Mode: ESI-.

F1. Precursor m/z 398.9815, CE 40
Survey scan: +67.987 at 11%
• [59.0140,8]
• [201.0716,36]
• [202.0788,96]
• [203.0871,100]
Likely copper adduct ion: CuC12H16O9S-. Confidence 0.55. RT 112 s.

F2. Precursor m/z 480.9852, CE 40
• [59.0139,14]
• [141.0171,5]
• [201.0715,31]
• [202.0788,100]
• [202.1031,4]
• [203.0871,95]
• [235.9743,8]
Likely copper adduct ion: CuC16H17NO10Cl-. Confidence 0.62. RT 116 s.

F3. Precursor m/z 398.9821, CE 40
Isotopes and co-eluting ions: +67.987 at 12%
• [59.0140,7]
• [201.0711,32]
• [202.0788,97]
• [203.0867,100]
Likely copper adduct ion: CuC12H16O9S-. Confidence 0.55. RT 117 s.

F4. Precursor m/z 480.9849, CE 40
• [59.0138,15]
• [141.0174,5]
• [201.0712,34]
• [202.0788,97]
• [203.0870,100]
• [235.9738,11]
Likely copper adduct ion: CuC16H17NO10Cl-. Confidence 0.62. RT 122 s.

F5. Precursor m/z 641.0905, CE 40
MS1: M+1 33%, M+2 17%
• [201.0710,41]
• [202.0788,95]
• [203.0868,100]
Candidate ion formulas, none certain: C29H25N2O11S2- (score 0.48, explains 96%). RT 125 s.

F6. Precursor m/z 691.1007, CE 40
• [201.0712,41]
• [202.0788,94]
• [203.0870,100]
Not annotated. RT 133 s.

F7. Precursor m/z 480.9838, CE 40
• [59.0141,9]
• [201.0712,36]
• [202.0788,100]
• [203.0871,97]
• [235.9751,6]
Likely copper adduct ion: CuC16H17NO10Cl-. Confidence 0.62. RT 133 s.

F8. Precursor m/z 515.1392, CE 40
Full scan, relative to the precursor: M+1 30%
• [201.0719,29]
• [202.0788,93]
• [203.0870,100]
Likely copper adduct ion: CuC15H33N4O10Na-. Confidence 0.51. RT 134 s.

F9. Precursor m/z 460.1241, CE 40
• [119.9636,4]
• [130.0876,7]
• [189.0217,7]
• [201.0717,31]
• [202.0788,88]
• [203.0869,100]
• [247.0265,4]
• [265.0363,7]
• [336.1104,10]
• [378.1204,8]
Likely copper adduct ion: CuC16H31NO10-. Confidence 0.67. RT 134 s.

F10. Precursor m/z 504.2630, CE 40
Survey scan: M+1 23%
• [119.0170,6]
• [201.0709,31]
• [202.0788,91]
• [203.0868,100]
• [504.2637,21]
Candidate ion formulas, none certain: C24H42NO8S- (score 0.59, explains 85%). RT 136 s.

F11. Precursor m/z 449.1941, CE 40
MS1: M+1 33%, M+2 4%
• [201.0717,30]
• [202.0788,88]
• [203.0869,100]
Not annotated. RT 140 s.

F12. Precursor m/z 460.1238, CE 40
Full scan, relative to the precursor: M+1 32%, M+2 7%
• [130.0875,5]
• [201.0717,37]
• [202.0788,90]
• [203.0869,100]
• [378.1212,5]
Likely copper adduct ion: CuC16H31NO10-. Confidence 0.67. RT 146 s.

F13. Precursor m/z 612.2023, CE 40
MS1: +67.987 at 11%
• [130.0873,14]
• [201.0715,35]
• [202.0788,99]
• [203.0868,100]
Low-mass fragments fit 130.0873 C6H12NO2-. RT 147 s.

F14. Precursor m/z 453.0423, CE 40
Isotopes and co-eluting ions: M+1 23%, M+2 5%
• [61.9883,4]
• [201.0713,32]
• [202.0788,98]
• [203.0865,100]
Likely copper adduct ion: CuC14H23O11Na-. Confidence 0.60. RT 151 s.

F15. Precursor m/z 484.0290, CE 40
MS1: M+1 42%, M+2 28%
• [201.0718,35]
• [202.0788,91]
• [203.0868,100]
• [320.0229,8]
Likely copper adduct ion: CuC17H17N4O9-. Confidence 0.53. RT 151 s.

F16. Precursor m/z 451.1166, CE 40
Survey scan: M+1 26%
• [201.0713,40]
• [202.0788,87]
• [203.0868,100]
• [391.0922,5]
Not annotated. RT 152 s.

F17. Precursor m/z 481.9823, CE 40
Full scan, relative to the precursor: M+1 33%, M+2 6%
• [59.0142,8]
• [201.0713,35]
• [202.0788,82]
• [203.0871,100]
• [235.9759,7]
Likely copper adduct ion: CuC15H17NO11S-. Confidence 0.55. RT 152 s.

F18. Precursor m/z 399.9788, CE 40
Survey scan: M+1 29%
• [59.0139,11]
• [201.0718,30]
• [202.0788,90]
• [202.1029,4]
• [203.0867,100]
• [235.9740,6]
Low-mass fragments fit 59.0139 C2H3O2-. Candidate ion formulas, none certain: C14H15BrN3O2S2- (score 0.63, explains 66%). If right, neutral C14H16BrN3O2S2, [M-H]-. RT 154 s.

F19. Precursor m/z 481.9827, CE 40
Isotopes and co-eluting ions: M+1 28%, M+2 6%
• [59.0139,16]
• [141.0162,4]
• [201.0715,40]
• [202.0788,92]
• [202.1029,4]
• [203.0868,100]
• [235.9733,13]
Likely copper adduct ion: CuC15H17NO11S-. Confidence 0.55. RT 158 s.

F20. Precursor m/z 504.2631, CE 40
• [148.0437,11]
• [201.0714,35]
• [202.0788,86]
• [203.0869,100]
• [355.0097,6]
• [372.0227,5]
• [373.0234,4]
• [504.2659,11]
Candidate ion formulas, none certain: C24H42NO8S- (score 0.67, explains 65%). If right, neutral C24H43NO8S, [M-H]-. The spectrum may be mixed. RT 162 s.

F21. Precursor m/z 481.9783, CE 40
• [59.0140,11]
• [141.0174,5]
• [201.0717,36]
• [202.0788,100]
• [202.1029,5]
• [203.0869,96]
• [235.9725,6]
Composition C9H15N3O14P3-; not identified further. Some main peaks are unassigned, so the spectrum may be mixed. RT 164 s.

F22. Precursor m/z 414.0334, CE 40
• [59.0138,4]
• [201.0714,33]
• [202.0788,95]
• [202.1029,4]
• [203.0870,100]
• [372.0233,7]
Likely copper adduct ion: CuC12H19N2O10-. Confidence 0.59. RT 165 s.

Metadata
Acquired on: Thermo Orbitrap Exploris 120
Preparation in this study: Cells extracted with cold 80% methanol, sonicated, dried under nitrogen and reconstituted. HILIC ( Atlantis Premier BEH Z-HILIC) on Orbitrap Exploris 120, negative ESI, m/z 70-1050, MS2 HCD.
Sample metadata: run type: pooled QC; material: Colon; chromatography: HILIC; Atlantis Premier BEH Z-HILIC Column (2.1 × 100 mm, 1.7 μm)
Project: Metabolic Flux Analysis of Glycolysis and the Pentose Phosphate Pathway Using U-¹³C-Glucose Stable Isotope Tracing in WT type and TIGAR-knockout HIEC-6 cells
Repository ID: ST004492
